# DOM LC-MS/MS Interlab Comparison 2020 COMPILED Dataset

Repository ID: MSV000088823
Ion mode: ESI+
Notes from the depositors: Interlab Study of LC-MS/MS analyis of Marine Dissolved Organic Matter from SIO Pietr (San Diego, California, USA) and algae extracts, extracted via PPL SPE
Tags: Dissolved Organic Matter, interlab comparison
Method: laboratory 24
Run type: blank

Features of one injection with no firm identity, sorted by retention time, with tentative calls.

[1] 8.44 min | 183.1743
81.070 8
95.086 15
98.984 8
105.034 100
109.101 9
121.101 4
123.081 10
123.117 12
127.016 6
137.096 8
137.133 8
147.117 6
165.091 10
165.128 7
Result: Assigned ions: 137.133 C10H17+, 123.117 C9H15+, 121.101 C9H13+, 109.101 C8H13+, 95.086 C7H11+, 81.070 C6H9+. Likely formula C12H22O ([M+H]+, ion C12H23O+). Some main peaks are unassigned, so the spectrum may be mixed.

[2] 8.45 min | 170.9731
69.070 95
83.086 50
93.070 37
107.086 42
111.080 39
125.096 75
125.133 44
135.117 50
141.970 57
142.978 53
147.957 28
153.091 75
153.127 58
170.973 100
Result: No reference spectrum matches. No confident formula. Losses from the precursor: CO to 142.978.

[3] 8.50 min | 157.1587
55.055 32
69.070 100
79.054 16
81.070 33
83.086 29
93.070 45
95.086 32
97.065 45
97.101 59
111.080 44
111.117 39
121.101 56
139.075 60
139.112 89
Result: Likely formula C10H20O ([M+H]+, ion C10H21O+).

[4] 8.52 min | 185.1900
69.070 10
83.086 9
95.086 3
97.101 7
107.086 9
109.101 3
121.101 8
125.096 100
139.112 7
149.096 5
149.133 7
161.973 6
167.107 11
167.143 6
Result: Peaks explained: 97.101 C7H13+, 83.086 C6H11+, 69.070 C5H9+. Likely formula C12H24O ([M+H]+, ion C12H25O+). Some main peaks are unassigned, so the spectrum may be mixed.

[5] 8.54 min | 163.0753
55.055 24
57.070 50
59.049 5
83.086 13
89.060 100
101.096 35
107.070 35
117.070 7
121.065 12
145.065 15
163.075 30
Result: Fragment formulas: 145.065 C10H9O+, 121.065 C8H9O+, 117.070 C9H9+, 55.055 C4H7+. Ion formula C10H11O2+; adduct and structure open.

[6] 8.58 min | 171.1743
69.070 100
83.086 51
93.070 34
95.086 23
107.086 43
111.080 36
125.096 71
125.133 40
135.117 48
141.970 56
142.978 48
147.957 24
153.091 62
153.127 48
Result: Fragment formulas: 125.133 C9H17+, 83.086 C6H11+, 69.070 C5H9+. Likely formula C11H22O ([M+H]+, ion C11H23O+).

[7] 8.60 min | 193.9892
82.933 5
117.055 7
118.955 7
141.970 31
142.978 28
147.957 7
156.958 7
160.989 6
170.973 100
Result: Reads as inorganic or metal-containing ion. (p = 0.80)

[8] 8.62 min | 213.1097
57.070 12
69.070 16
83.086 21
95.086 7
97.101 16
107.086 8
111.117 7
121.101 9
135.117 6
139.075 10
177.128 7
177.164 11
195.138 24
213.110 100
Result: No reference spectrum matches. No confident formula. By mass alone: 139.075 C8H11O2+, 97.101 C7H13+, 83.086 C6H11+, 69.070 C5H9+, 57.070 C4H9+.

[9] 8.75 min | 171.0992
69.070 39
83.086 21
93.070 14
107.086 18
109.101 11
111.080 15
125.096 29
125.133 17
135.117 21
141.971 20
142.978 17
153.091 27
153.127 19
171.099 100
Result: Ion formula probably C7H16NaO3+. Another ion of the same compound would help confirm this.

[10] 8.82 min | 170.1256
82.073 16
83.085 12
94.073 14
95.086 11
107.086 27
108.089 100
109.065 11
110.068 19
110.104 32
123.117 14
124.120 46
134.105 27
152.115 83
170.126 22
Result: Ion formula C10H17O2+; adduct and structure open. What was isolated is the M+1 isotope of that ion.

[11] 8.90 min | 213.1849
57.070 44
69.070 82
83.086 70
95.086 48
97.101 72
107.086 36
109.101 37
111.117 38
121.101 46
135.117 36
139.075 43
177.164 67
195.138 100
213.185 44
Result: Fragment formulas: 177.164 C13H21+, 97.101 C7H13+, 95.086 C7H11+, 83.086 C6H11+, 69.070 C5H9+, 57.070 C4H9+. Likely formula C13H24O2 ([M+H]+, ion C13H25O2+). (p = 0.83)

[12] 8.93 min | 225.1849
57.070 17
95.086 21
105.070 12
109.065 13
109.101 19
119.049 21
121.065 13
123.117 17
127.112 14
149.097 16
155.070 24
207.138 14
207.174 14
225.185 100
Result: Ion formula C14H25O2+; adduct and structure open. (p = 0.96)

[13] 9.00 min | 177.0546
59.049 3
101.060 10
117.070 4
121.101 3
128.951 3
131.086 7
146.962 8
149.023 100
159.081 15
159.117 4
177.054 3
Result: Tentatively Monoethyl phthalate, CCOC(=O)c1ccccc1C(=O)O or a related isomer (C10H10O4, [M+H-H2O]+). (p = 0.61).
Structure candidates for C10H10O4 [M+H-H2O]+, most likely first: 27% Monoethyl phthalate, CCOC(=O)c1ccccc1C(=O)O | 73% something else

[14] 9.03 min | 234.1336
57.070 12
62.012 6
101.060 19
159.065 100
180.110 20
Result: Assigned ions: 159.065 C7H11O4+, 101.060 C5H9O2+, 57.070 C4H9+. Likely formula C10H16O5 ([M+NH4]+, ion C10H20NO5+). (p = 0.89)

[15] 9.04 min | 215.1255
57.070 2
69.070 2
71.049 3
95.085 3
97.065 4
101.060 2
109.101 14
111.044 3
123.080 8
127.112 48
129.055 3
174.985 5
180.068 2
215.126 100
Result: Likely formula C9H20O4 ([M+Na]+, ion C9H20NaO4+). Likely class: Organooxygen compounds. Another ion of the same compound would help confirm this. (p = 0.89)
